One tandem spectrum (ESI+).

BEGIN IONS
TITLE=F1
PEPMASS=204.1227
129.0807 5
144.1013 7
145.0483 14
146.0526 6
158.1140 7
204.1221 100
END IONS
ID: Ion formula probably C9H18NO4+. The call may need more than this one scan. RT 1.0 min.

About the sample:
Sample origin: Homo sapiens
Mass spectrometer: maXis
Clinical group: cystic fibrosis
Material: lung tissue
Extract: ethyl acetate:methanol:water 2:2:1
Project: Cystic Fibrosis Human lung tissue
Keywords: cystic fibrosis, human tissue, lung
MassIVE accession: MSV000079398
